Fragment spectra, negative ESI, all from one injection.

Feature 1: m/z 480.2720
480.2725:44[precursor] 283.2268:83[C17H31O3- (C5H12NO5P lost)] 278.3314:9 218.1585:100 94.0735:9 78.9577:32[O3P-] 52.8953:8
What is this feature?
The ion is C22H43NO8P-. This scan alone may not settle the call. The spectrum may be mixed. RT 456 s. CE 40.

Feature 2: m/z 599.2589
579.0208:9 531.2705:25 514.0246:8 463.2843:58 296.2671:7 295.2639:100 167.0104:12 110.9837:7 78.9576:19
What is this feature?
Ranked ion formulas (unconfirmed): C29H44O11P- 0.25; C36H40O6P- 0.09. RT 452 s. CE 40.

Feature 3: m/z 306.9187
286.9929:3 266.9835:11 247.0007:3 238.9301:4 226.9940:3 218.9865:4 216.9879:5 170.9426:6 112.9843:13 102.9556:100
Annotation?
Reads as inorganic or metal-containing ion. RT 453 s. CE 40.

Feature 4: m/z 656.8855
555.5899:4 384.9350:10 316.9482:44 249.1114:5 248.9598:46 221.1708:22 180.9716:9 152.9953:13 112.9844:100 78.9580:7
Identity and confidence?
Reads as inorganic or metal-containing ion. RT 457 s. CE 40.

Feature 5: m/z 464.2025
396.2150:68[C17H35NO7P- (CHNaO2 lost)] 296.2672:89 295.2639:20 267.2325:36[C17H31O2- (CH5NNaO7P lost)] 218.9728:10 199.1697:100[C12H23O2-] 196.0370:12 167.0104:9 110.9840:8 78.9578:29[O3P-]
What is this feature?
A weak lead: LPE 12:0, C17H36NO7P, [M-H+HCOONa]-. This ion alone may not settle the call. The spectrum may be mixed. RT 455 s. CE 40.

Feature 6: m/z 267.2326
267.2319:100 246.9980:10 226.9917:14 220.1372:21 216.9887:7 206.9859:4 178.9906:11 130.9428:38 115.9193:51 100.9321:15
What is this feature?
The ion is C17H31O2-. Possibly formed in the source. The spectrum may be mixed. RT 455 s. CE 40.

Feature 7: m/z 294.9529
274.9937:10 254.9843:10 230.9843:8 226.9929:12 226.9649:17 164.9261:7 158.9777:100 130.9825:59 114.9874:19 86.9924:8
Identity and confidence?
Reads as inorganic or metal-containing ion. The spectrum may be mixed. RT 454 s. CE 40.

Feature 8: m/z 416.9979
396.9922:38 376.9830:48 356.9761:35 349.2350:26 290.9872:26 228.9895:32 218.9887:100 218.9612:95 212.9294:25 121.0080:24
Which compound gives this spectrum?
Neutral losses: HF to 396.9922, C2H4O2 to 356.9761. The spectrum may be mixed. RT 451 s. CE 40.

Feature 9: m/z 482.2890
482.2949:49 392.4027:10 285.2441:100 251.8666:10 218.8212:76 166.0384:10 78.9577:17[O3P-]
Which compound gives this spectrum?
A weak lead: LPE 17:0;O, C22H46NO8P, [M-H]-. This scan alone may not settle the call. The spectrum may be mixed. RT 452 s. CE 40.

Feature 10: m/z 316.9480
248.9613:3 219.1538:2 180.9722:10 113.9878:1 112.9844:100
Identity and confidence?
Probably not a sample metabolite as such: salt cluster ion, C5HO6F6Na2-. RT 455 s. CE 40.

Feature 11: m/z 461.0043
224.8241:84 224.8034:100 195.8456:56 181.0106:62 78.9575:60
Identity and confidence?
Reads as inorganic or metal-containing ion. The spectrum may be mixed. RT 456 s. CE 40.

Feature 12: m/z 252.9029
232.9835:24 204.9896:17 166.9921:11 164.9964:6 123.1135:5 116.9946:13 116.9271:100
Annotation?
Reads as inorganic or metal-containing ion. The spectrum may be mixed. RT 457 s. CE 40.

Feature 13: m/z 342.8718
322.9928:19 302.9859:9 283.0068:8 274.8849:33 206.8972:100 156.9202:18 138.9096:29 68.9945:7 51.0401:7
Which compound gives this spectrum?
Reads as inorganic or metal-containing ion. RT 456 s. CE 40.

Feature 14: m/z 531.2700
531.2750:5 463.3584:4 463.2827:66 295.2637:100[C19H35O2-] 295.2261:5 267.2320:3 199.1705:4 167.0104:9 110.9840:8 78.9579:10[O3P-]
Best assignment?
C24H45NaO9P-; most likely C23H45O7P as [M-H+HCOONa]-. No structure assigned. This ion alone may not settle the call. RT 455 s. CE 40.

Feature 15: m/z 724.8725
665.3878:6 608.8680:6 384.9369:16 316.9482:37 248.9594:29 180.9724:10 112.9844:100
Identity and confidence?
Probably not a sample metabolite as such: salt cluster ion, C11H7O18F6Na8-. RT 457 s. CE 40.

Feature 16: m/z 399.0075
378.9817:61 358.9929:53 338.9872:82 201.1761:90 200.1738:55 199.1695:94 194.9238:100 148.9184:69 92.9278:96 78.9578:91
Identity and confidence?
Reads as inorganic or metal-containing ion. This scan alone may not settle the call. The spectrum may be mixed. RT 455 s. CE 40.

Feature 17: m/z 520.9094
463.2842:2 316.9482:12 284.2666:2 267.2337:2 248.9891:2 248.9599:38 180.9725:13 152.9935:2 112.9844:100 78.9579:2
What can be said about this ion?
Reads as inorganic or metal-containing ion. RT 455 s. CE 40.

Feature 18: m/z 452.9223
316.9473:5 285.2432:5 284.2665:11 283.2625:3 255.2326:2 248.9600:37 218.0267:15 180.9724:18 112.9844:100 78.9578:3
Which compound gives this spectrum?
Reads as inorganic or metal-containing ion. RT 457 s. CE 40.

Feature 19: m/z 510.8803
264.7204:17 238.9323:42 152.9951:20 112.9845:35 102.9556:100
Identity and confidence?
Reads as inorganic or metal-containing ion. The spectrum may be mixed. RT 452 s. CE 40.

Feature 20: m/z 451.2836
451.2834:36[precursor] 390.9810:4 283.2638:100[C18H35O2- (C4H9O5P lost)] 283.2297:6 217.8004:20 217.7740:10 167.0107:11[C4H8O5P-] 110.9839:9[CH4O4P-] 110.9744:7 78.9578:11[O3P-]
What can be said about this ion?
[M-H]- of C22H45O7P; a weak lead is CCCCCCCCCCCCCCCCCC(=O)OCC(O)COP(=O)(O)OC or something close to it. Likely class: Glycerophospholipids. RT 457 s. CE 40.
Ranked candidates for C22H45O7P [M-H]-: CCCCCCCCCCCCCCCCCC(=O)OCC(O)COP(=O)(O)OC 69% | CCCCCCCCCCCCCCCCCC(=O)OC(CO)COP(=O)(O)OC (in silico) 3% | something else 28%

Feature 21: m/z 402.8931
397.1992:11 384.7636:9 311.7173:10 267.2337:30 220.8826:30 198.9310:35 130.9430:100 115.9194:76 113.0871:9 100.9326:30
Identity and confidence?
Reads as inorganic or metal-containing ion. The spectrum may be mixed. RT 455 s. CE 40.

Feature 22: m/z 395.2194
395.2221:14[precursor] 374.9900:8 314.9868:7 227.2009:100[C14H27O2- (C4H9O5P lost)] 199.1696:20[C12H23O2- (C6H13O5P lost)] 190.9275:22 167.0107:9[C4H8O5P-] 146.9372:18 102.9477:19 78.9577:10[O3P-]
Best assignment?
C18H36O7P-; most likely C18H37O7P as [M-H]-. No structure assigned. Likely class: Glycerophospholipids. The spectrum may be mixed. RT 452 s. CE 40.
Ranked candidates for C18H37O7P [M-H]-: (2-methoxy-3-phosphonooxypropyl) tetradecanoate, CCCCCCCCCCCCCC(=O)OCC(COP(=O)(O)O)OC 9% | CCCCCCCCCCCCCC(=O)OCC(O)COP(=O)(O)OC (in silico) 4% | something else 87%

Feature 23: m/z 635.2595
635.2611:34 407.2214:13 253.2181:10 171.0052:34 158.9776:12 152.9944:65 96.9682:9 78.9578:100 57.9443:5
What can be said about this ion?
Ranked ion formulas (unconfirmed): C32H44O11P- 0.43. RT 457 s. CE 40.

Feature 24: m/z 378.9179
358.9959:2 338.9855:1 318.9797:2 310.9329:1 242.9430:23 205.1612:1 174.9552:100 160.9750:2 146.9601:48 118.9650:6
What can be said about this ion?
Reads as inorganic or metal-containing ion. RT 456 s. CE 40.

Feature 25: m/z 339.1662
339.1654:73[precursor] 318.9821:5 298.9948:9 290.9870:7 278.9843:7 221.1161:4 218.8681:7 174.8785:5 96.9589:100[HO4S-] 77.0670:3
What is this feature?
C15H31O4S2-; most likely C15H32O4S2 as [M-H]-. No structure assigned. Likely class: Organic sulfuric acids and derivatives. The spectrum may be mixed. RT 452 s. CE 40.
Ranked candidates for C15H32O4S2 [M-H]-: CCCCCCCCCCCCSCCCOS(=O)(=O)O (in silico) 19% | something else 81%

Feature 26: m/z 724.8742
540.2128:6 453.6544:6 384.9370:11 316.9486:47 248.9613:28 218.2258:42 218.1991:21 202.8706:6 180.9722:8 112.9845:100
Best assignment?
Probably not a sample metabolite as such: salt cluster ion, C11H7O18F6Na8-. RT 454 s. CE 40.

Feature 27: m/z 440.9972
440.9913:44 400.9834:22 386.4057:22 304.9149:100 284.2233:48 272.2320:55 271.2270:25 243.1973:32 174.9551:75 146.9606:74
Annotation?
Reads as inorganic or metal-containing ion. This scan alone may not settle the call. The spectrum may be mixed. RT 453 s. CE 40.

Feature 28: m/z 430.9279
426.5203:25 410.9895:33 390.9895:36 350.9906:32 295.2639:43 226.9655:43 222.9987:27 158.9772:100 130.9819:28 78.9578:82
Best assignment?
Reads as inorganic or metal-containing ion. The spectrum may be mixed. RT 453 s. CE 40.

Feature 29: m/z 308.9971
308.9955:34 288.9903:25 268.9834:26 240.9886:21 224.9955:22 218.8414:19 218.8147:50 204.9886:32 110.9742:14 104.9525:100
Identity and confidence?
Ion formula probably C12H3F6O3-. Some main peaks are unassigned, so the spectrum may be mixed. The spectrum may be mixed. RT 455 s. CE 40.

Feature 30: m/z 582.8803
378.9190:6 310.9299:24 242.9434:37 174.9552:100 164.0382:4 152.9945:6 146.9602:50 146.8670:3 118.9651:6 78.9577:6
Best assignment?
Reads as inorganic or metal-containing ion. RT 457 s. CE 40.

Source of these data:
Source: Edwardsiella tarda
MS platform: Agilent 6470A
Run details: treatment: exogenous L-arginine; strain: ATCC 15947; medium: M9 minimal medium; time: 5 h; material: Bacterial cells; sample source: Wild-type
Dataset: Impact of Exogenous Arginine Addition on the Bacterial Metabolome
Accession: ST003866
